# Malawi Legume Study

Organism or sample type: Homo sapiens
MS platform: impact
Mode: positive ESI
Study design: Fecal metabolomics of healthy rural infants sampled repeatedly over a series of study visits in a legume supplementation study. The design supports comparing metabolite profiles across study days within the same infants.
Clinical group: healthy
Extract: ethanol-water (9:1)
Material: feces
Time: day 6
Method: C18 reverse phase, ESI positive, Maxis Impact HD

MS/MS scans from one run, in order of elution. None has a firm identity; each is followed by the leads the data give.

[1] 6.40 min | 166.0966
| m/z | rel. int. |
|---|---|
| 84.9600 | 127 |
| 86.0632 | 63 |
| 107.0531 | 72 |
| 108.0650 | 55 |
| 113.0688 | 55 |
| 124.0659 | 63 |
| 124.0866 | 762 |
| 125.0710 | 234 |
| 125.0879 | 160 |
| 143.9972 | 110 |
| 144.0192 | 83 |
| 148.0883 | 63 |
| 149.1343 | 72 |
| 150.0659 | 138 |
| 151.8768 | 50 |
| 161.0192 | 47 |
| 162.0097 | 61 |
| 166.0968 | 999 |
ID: Ion formula probably C8H12N3O+. A better scan would help confirm this. Confidence 0.86.
Peaks:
- m/z 124.0866 C6H10N3+ (loss of C2H2O)
- m/z 125.0710 C6H9N2O+ (loss of C2H3N)
- m/z 148.0883 C8H10N3+ (loss of H2O)
- m/z 150.0659 C7H8N3O+ (loss of CH4)
- m/z 166.0968 precursor

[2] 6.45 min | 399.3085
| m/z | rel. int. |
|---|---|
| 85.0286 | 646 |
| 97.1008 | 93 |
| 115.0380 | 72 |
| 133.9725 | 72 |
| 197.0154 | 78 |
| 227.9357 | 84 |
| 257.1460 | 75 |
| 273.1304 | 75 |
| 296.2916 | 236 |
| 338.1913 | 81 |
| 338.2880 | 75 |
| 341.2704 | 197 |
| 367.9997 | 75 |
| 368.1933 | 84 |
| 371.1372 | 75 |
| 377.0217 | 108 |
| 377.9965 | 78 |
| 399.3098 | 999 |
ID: Ion formula probably C21H44NaO5+. Another ion of the same compound would help confirm this.

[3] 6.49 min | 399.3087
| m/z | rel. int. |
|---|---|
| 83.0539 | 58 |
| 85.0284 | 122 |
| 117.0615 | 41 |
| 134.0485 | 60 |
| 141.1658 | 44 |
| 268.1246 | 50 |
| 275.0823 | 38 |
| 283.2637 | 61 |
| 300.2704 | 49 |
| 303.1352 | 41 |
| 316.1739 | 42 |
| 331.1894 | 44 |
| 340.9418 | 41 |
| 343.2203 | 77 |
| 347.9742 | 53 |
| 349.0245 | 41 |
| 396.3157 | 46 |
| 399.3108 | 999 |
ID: Ion formula probably C21H44NaO5+. Another ion of the same compound would help confirm this.

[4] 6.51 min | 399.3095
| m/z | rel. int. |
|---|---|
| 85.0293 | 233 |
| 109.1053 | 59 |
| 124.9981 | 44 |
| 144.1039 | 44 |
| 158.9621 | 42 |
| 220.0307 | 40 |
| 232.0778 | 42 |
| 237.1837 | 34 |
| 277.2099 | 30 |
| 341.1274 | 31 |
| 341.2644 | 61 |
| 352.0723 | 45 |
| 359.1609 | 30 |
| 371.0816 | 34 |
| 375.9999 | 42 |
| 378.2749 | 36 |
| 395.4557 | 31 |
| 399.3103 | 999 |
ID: Ion formula probably C21H44NaO5+. Another ion of the same compound would help confirm this.

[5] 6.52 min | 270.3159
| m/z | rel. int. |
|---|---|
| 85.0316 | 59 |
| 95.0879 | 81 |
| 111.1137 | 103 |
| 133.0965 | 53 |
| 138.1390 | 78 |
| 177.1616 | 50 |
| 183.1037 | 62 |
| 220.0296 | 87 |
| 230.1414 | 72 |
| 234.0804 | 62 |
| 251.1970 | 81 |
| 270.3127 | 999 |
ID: Ion formula probably C18H40N+.

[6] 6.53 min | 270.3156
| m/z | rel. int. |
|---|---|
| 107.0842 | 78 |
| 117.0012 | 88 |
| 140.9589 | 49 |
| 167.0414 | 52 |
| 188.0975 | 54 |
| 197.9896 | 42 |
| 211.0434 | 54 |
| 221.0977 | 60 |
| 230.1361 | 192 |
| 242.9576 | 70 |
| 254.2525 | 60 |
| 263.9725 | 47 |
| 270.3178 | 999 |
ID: The ion is C18H40N+. A better scan would help confirm this.

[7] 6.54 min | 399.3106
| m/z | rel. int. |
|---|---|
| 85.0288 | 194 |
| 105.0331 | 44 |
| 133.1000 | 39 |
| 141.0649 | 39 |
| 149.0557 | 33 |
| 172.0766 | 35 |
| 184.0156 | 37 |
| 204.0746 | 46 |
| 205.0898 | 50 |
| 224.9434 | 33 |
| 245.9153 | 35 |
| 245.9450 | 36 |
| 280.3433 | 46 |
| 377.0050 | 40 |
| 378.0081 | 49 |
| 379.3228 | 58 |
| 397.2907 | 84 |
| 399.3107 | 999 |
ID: Ion formula probably C21H44NaO5+. Another ion of the same compound would help confirm this.

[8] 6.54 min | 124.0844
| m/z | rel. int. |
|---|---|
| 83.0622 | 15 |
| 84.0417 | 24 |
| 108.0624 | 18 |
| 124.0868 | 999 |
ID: Ion formula probably C6H10N3+.

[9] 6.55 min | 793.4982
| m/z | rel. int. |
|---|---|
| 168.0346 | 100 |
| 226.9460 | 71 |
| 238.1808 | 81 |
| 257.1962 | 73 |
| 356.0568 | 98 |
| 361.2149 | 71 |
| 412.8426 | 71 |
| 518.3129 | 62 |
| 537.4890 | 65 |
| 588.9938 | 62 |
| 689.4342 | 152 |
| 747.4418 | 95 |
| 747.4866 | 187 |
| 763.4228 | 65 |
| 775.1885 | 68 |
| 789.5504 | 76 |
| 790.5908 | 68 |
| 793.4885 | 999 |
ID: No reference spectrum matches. Formula: undetermined. Neutral losses: CH2O2 to 747.4866.

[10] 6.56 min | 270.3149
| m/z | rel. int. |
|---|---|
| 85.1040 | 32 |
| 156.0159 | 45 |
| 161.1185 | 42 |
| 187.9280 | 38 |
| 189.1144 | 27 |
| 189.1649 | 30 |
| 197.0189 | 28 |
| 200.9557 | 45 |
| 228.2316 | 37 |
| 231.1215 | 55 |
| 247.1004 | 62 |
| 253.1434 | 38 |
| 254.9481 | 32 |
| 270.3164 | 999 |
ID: Ion formula probably C18H40N+. A better scan would help confirm this.

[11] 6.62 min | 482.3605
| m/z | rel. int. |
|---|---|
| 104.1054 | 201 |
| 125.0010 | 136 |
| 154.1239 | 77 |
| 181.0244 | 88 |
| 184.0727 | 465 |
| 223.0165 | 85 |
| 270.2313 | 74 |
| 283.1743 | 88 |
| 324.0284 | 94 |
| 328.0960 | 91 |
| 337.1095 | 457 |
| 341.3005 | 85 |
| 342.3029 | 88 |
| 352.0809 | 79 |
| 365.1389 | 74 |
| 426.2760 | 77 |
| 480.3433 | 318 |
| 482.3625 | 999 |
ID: The ion is C24H53NO6P+. A better scan would help confirm this.

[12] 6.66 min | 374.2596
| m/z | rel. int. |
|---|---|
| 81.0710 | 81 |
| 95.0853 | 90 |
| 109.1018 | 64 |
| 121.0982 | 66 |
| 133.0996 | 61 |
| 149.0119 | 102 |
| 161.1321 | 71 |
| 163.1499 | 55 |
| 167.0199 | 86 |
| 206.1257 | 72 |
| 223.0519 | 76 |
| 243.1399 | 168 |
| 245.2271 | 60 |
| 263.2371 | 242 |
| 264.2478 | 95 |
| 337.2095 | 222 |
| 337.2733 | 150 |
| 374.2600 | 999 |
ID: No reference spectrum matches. Formula: undetermined. By mass alone: 109.1018 C8H13+, 81.0710 C6H9+.

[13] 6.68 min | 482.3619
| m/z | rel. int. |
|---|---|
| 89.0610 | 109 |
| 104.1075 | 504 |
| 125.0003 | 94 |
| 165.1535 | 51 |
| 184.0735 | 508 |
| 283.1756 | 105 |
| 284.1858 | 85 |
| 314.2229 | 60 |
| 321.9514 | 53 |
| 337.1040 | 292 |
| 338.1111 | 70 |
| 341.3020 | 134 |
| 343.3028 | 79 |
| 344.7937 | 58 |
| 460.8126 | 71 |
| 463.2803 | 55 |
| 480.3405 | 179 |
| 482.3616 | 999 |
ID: Probably LPC O-16:0, C24H52NO6P, as [M+H]+. A better scan would help confirm this. Confidence 0.75.
Peaks:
- m/z 104.1075 C5H14NO+
- m/z 125.0003 C2H6O4P+
- m/z 184.0735 C5H15NO4P+
- m/z 341.3020 C21H41O3+ (loss of C3H12NO3P)
- m/z 482.3616 precursor

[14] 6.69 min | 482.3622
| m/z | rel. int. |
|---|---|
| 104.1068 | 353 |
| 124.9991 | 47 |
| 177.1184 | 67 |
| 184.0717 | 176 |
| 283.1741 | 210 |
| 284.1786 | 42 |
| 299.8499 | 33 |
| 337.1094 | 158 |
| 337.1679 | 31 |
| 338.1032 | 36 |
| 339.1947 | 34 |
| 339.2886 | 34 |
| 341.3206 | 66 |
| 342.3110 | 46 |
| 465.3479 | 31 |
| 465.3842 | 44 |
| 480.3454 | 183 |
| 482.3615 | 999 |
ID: The ion is C24H53NO6P+. A better scan would help confirm this.

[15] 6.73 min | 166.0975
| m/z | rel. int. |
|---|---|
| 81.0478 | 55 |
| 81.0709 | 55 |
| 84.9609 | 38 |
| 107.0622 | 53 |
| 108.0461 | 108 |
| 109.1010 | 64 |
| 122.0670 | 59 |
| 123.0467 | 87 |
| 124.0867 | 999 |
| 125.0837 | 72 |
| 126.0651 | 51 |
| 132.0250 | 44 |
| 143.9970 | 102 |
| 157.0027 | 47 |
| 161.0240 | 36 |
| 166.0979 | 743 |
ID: C8H12N3O+; most likely C8H11N3O as [M+H]+. No structure assigned. A better scan would help confirm this. Confidence 0.88.
Peaks:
- m/z 81.0709 C6H9+ (loss of C2H3N3O)
- m/z 124.0867 C6H10N3+ (loss of C2H2O)
- m/z 126.0651 C5H8N3O+ (loss of C3H4)
- m/z 166.0979 precursor

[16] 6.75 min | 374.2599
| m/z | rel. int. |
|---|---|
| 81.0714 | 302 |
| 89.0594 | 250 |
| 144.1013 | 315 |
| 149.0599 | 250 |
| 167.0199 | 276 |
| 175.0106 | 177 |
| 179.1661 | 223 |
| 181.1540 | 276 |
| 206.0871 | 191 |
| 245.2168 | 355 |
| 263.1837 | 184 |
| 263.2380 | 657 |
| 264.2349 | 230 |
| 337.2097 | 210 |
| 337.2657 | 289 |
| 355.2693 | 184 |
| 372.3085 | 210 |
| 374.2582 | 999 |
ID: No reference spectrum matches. Formula: undetermined. Neutral losses: C5H7NO3 to 245.2168. By mass alone: 89.0594 C4H9O2+, 81.0714 C6H9+.

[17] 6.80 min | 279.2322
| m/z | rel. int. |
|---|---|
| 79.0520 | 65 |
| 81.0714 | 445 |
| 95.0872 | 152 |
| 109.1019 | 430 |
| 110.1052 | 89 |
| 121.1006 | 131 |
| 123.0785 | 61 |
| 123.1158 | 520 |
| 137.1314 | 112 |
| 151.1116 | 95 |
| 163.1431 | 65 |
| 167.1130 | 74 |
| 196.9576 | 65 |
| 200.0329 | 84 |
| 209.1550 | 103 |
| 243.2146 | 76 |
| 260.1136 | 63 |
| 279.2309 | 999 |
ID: The ion is C18H31O2+.

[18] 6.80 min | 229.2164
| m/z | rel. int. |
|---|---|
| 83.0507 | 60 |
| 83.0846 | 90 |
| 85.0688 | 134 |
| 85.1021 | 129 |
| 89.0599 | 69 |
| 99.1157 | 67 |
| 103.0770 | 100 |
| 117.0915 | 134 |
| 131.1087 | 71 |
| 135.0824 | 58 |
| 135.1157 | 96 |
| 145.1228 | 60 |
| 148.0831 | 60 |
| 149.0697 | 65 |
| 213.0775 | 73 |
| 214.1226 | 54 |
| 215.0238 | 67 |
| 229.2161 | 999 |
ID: C14H29O2+; most likely C14H28O2 as [M+H]+. No structure assigned.

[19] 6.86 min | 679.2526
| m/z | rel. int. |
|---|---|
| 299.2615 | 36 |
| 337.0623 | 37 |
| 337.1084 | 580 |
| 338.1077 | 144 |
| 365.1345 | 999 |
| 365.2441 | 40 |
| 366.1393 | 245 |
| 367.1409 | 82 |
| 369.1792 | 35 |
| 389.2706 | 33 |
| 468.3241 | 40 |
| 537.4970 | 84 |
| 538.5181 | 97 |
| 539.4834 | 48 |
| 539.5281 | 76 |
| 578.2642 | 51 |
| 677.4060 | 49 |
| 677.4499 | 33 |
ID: Ion formula probably C35H35N8O5S+. A better scan would help confirm this. Confidence 0.56.
Ranked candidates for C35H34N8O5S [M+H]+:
- [C-]#[N+]C(=Cc1cc2c(s1)-c1ccc(N(C)CCOC(=O)NCc3ccc(COc4nc(N)nc5nc[nH]c45)cc3)cc1C2(C)C)C(=O)OC, p=0.13
- COC(=O)C(C#N)=Cc1cc2c(s1)-c1ccc(N(C)CCOC(=O)NCc3ccc(COc4nc(N)nc5nc[nH]c45)cc3)cc1C2(C)C, p=0.06
- something else, p=0.81

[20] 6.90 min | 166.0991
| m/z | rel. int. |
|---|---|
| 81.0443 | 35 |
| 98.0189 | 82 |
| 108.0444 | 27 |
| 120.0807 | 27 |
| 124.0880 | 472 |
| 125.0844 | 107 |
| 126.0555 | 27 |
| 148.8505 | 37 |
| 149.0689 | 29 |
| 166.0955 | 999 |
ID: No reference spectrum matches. Formula candidates: C8H12N3O+ 0.62. If right, neutral C8H11N3O, [M+H]+. If C8H12N3O+: main product ions: 108.0444 C6H6NO+, 81.0443 C4H5N2+. Neutral losses: C2H2O to 124.0880.

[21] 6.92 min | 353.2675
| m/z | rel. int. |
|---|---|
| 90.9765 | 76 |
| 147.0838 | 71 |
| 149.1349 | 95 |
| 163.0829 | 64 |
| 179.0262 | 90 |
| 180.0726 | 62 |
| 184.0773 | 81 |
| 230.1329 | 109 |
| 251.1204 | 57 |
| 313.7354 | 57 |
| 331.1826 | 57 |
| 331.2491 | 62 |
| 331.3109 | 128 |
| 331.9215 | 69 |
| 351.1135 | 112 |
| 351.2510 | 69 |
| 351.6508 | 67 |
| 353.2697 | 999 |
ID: The ion is C21H37O4+. A better scan would help confirm this.

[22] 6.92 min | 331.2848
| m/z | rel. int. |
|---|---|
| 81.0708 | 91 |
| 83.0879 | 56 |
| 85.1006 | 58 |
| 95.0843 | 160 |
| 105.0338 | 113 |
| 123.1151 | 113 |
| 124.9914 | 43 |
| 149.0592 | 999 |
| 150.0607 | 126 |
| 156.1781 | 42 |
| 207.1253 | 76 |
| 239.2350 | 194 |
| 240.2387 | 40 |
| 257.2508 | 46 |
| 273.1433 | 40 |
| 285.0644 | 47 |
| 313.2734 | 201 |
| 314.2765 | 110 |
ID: The ion is C19H39O4+.

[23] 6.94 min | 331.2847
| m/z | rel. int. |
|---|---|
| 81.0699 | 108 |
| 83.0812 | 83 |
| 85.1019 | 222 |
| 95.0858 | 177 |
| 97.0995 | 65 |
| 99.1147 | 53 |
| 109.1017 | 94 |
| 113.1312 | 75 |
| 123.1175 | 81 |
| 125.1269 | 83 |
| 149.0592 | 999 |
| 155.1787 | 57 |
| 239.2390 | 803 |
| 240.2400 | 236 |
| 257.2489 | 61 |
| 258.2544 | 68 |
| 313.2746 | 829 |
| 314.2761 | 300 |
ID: The ion is C19H39O4+. Class: Glycerolipids. Confidence 1.00.
Peaks:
- m/z 81.0699 C6H9+
- m/z 85.1019 C6H13+
- m/z 95.0858 C7H11+
- m/z 109.1017 C8H13+
- m/z 113.1312 C8H17+
- m/z 123.1175 C9H15+
- m/z 155.1787 C11H23+ (loss of C8H16O4)
- m/z 239.2390 C16H31O+ (loss of C3H8O3)
- m/z 257.2489 C16H33O2+ (loss of C3H6O2)
- m/z 313.2746 C19H37O3+ (loss of H2O)

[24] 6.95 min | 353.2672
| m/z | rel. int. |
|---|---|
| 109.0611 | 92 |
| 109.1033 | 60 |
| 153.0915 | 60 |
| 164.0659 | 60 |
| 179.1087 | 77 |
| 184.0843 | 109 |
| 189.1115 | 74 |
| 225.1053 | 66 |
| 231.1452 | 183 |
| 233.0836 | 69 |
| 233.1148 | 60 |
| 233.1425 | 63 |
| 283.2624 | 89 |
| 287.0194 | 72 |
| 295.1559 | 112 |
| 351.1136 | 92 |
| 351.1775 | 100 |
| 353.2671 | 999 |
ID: Ion formula probably C21H37O4+. A better scan would help confirm this.

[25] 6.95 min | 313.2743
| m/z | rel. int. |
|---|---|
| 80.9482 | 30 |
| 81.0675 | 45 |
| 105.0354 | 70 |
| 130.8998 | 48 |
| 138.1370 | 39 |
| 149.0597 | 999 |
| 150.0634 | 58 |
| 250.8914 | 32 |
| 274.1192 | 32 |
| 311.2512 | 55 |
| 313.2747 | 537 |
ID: The ion is C19H37O3+. A better scan would help confirm this.
